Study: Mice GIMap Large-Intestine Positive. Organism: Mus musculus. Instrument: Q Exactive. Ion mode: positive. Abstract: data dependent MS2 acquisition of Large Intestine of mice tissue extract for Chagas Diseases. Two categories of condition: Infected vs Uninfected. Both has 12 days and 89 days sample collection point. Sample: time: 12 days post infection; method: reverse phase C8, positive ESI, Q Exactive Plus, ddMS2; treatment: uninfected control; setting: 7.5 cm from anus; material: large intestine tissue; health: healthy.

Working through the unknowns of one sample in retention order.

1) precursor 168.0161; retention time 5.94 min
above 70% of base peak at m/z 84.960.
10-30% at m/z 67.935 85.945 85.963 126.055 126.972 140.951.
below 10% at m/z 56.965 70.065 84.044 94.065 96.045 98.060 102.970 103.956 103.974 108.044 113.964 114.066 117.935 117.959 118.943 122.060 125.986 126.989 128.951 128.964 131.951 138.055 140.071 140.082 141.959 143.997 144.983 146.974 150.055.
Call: Reads as inorganic or metal-containing ion.

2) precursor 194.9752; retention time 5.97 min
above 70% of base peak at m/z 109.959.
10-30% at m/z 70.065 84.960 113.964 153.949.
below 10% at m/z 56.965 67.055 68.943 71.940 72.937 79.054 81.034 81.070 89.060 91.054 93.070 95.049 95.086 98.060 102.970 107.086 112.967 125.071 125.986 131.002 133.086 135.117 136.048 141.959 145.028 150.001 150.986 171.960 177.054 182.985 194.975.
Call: Reads as inorganic or metal-containing ion. A better scan would help confirm this.

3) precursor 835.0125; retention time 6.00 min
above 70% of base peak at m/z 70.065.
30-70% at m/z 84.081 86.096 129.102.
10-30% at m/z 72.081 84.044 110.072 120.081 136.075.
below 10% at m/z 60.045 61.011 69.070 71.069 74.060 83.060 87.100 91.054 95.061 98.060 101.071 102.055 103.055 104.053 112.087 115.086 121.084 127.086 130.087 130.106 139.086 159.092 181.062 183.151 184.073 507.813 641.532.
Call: Fragments with one fitting formula: 136.075 C8H10NO+, 129.102 C6H13N2O+, 120.081 C8H10N+, 110.072 C5H8N3+, 91.054 C7H7+, 86.096 C5H12N+, 84.081 C5H10N+, 84.044 C4H6NO+, 72.081 C4H10N+, 70.065 C4H8N+. Commonly read as 120.081 (phenylalanine immonium), 110.072 (histidine immonium), 84.081 (lysine or pipecolate immonium), though other structures fit.

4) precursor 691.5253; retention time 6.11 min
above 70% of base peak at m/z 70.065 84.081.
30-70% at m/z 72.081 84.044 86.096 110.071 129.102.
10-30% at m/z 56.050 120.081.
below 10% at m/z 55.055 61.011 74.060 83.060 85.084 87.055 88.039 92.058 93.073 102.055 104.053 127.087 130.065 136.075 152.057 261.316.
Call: Fragments with one fitting formula: 136.075 C8H10NO+, 129.102 C6H13N2O+, 120.081 C8H10N+, 110.071 C5H8N3+, 102.055 C4H8NO2+, 87.055 C3H7N2O+, 86.096 C5H12N+, 84.081 C5H10N+, 84.044 C4H6NO+, 83.060 C4H7N2+, 72.081 C4H10N+, 70.065 C4H8N+, 56.050 C3H6N+. Commonly read as 120.081 (phenylalanine immonium), 110.071 (histidine immonium), 86.096 (leucine or isoleucine immonium), though other structures fit.

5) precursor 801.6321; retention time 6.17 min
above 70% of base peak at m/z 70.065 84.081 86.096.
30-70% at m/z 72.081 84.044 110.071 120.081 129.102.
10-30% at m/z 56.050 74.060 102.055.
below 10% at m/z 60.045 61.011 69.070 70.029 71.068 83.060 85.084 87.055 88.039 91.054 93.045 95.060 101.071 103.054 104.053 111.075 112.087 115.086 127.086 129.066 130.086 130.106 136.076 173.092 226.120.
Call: Fragments with one fitting formula: 136.076 C8H10NO+, 129.102 C6H13N2O+, 120.081 C8H10N+, 110.071 C5H8N3+, 102.055 C4H8NO2+, 86.096 C5H12N+, 84.081 C5H10N+, 84.044 C4H6NO+, 83.060 C4H7N2+, 74.060 C3H8NO+, 72.081 C4H10N+, 70.065 C4H8N+, 56.050 C3H6N+. Commonly read as 120.081 (phenylalanine immonium), 110.071 (histidine immonium), 86.096 (leucine or isoleucine immonium), though other structures fit.

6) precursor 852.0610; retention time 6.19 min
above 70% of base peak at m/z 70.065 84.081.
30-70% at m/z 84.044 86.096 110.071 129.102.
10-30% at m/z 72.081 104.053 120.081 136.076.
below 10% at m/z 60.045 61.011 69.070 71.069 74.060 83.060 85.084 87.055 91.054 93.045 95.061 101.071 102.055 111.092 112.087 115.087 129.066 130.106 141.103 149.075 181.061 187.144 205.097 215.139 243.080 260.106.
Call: Fragments with one fitting formula: 136.076 C8H10NO+, 129.102 C6H13N2O+, 120.081 C8H10N+, 110.071 C5H8N3+, 102.055 C4H8NO2+, 101.071 C4H9N2O+, 91.054 C7H7+, 86.096 C5H12N+, 84.081 C5H10N+, 84.044 C4H6NO+, 83.060 C4H7N2+, 74.060 C3H8NO+, 72.081 C4H10N+, 70.065 C4H8N+, 69.070 C5H9+. Commonly read as 120.081 (phenylalanine immonium), 110.071 (histidine immonium), 86.096 (leucine or isoleucine immonium), though other structures fit.

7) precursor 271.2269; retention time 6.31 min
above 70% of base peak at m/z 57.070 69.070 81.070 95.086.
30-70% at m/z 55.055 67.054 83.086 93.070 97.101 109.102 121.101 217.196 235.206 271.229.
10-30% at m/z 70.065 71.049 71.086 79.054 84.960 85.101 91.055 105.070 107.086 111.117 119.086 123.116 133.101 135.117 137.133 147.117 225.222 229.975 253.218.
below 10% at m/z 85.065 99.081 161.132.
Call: Neutral losses: 2 H2O to 235.206, CH2O2 to 225.222, 3 H2O to 217.196. Fragments with one fitting formula: 137.133 C10H17+, 123.116 C9H15+, 111.117 C8H15+, 109.102 C8H13+, 99.081 C6H11O+, 97.101 C7H13+, 95.086 C7H11+, 85.101 C6H13+, 85.065 C5H9O+, 83.086 C6H11+, 81.070 C6H9+, 71.086 C5H11+, 71.049 C4H7O+, 70.065 C4H8N+, 69.070 C5H9+, 67.054 C5H7+, 57.070 C4H9+, 55.055 C4H7+.

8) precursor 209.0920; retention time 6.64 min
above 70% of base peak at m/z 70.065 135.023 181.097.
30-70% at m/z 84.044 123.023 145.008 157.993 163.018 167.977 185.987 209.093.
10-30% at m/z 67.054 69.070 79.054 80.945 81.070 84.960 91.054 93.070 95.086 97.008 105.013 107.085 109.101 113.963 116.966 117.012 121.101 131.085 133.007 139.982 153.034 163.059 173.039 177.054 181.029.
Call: Ion formula probably C10H13N2O3+. This spectrum alone may not be enough to confirm it.

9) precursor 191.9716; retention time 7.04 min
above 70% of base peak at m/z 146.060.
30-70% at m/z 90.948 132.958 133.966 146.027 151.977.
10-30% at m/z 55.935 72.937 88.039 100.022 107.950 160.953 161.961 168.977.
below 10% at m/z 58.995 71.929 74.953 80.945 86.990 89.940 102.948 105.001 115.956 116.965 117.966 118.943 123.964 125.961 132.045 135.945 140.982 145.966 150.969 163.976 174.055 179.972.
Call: Reads as inorganic or metal-containing ion.
